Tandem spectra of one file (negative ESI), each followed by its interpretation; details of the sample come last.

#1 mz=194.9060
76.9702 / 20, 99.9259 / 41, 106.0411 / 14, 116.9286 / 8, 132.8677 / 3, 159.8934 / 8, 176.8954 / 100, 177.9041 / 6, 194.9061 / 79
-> Reads as inorganic or metal-containing ion. Confidence 0.80. RT = 0.6 min Collision energy 77.

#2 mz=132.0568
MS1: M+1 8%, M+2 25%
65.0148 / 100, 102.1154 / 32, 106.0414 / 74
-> Ion C7H6N3-, likely [M-H]- of C7H7N3; structure open. Confidence 0.83. RT = 0.6 min Collision energy 77.
Peak assignments: 106.0414 C5H4N3- (C2H2 lost) | 65.0148 C3HN2- (C4H5N lost)
Candidates for C7H7N3 [M-H]-, with the chance of each: 8% 2-methyl-3,7,9-triazabicyclo[4.2.1]nona-1(8),2,4,6-tetraene, CC1=NC=Cc2ncc1[nH]2 | 3% 1H-pyrrolo[1,2-a][1,3,5]triazepine, C1=Cn2cccc2NC=N1 | 89% other

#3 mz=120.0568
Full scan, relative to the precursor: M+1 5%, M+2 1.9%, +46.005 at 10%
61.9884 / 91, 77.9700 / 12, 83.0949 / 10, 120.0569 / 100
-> Composition C6H6N3-; not identified further. A better scan would help confirm this. Some main peaks are unassigned, so the spectrum may be mixed. RT = 0.6 min Collision energy 77.

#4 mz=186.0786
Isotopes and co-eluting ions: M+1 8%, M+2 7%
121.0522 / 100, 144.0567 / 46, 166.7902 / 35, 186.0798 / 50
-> Ion C9H8N5-, likely [M-H]- of C9H9N5; structure open. Confidence 0.88. RT = 0.6 min Collision energy 77.
Peak assignments: 186.0798 C9H8N5- precursor | 144.0567 C8H6N3- (CH2N2 lost) | 121.0522 C5H5N4- (C4H3N lost)

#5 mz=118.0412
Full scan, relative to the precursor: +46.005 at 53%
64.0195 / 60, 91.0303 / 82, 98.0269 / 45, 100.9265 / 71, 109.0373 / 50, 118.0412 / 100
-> Ion C6H4N3-, likely [M-H]- of C6H5N3; structure open. RT = 0.6 min Collision energy 77.

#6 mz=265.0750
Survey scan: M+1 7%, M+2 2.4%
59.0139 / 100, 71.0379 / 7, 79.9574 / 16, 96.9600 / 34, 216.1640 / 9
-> Tentative composition C10H17O6S-. A better scan would help confirm this. Confidence 0.87. RT = 0.6 min Collision energy 77.
Peak assignments: 96.9600 HO4S- | 59.0139 C2H3O2-

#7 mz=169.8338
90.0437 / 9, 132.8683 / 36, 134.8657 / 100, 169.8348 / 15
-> Reads as inorganic or metal-containing ion. A better scan would help confirm this. Confidence 0.78. RT = 0.6 min Collision energy 77.

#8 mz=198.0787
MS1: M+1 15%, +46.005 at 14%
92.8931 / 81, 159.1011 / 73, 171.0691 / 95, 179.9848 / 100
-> Composition C10H8N5-; not identified further. A better scan would help confirm this. Some main peaks are unassigned, so the spectrum may be mixed. RT = 0.6 min Collision energy 77.

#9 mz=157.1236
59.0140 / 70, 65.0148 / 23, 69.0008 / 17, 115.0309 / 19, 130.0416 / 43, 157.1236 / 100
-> Ion C9H17O2-, likely [M-H]- of C9H18O2; structure open. The spectrum may be mixed. RT = 0.6 min Collision energy 77.

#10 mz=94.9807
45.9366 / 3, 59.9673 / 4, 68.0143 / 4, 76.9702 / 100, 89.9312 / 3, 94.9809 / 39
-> Ion CH3O3S-, likely [M-H]- of CH4O3S; structure open. A better scan would help confirm this. Confidence 0.71. RT = 0.6 min Collision energy 77.
Peak assignments: 94.9809 CH3O3S- precursor | 76.9702 CHO2S- (H2O lost)
Candidates for CH4O3S [M-H]-, with the chance of each: 29% Methanesulfonic acid, CS(=O)(=O)O | 5% C=S(=O)(O)O | 3% hydroxymethanesulfinic acid, O=S(O)CO | 63% other

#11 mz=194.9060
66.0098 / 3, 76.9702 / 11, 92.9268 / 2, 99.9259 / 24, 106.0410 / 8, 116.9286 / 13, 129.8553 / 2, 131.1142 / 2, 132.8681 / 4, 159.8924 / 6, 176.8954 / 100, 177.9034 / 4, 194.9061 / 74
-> Reads as inorganic or metal-containing ion. Confidence 0.80. RT = 0.6 min Collision energy 77.

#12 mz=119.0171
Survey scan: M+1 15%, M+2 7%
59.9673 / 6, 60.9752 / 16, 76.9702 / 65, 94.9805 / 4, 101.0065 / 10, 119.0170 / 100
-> Tentative composition C4H7O2S-. Confidence 0.51. RT = 0.6 min Collision energy 77.
Peak assignments: 119.0170 C4H7O2S- precursor | 101.0065 C4H5OS- (H2O lost) | 76.9702 CHO2S- (C3H6 lost) | 60.9752 CHOS- (C3H6O lost)

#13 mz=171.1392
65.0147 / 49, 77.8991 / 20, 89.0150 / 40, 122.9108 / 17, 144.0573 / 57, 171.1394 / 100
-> Composition C10H19O2-; not identified further. Some main peaks are unassigned, so the spectrum may be mixed. The spectrum may be mixed. RT = 0.6 min Collision energy 77.

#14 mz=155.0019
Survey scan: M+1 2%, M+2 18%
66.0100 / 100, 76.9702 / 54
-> Composition C3H7O5S-; not identified further. A better scan would help confirm this. RT = 0.6 min Collision energy 77.

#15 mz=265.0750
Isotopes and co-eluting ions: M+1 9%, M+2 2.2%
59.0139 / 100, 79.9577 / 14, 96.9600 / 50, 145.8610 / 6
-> Tentative composition C10H17O6S-. A better scan would help confirm this. Confidence 0.83. RT = 0.6 min Collision energy 77.
Peak assignments: 96.9600 HO4S- | 59.0139 C2H3O2-

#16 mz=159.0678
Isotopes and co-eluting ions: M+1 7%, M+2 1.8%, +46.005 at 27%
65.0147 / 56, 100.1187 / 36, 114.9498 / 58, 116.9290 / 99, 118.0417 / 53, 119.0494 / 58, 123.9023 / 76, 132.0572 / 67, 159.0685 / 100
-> Ion C8H7N4-, likely [M-H]- of C8H8N4; structure open. RT = 0.6 min Collision energy 77.

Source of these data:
Species: Escherichia coli
MS platform: Thermo Orbitrap Exploris 240
Preparation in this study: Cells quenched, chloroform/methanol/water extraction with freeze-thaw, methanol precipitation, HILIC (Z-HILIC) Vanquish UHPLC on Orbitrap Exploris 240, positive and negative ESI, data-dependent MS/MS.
Treatment: untreated growth control
Material: bacterial cell pellet
Strain: clinical isolate
Time: 2 h
Run details: sample source: E coli bacteria medium supernatant
Dataset: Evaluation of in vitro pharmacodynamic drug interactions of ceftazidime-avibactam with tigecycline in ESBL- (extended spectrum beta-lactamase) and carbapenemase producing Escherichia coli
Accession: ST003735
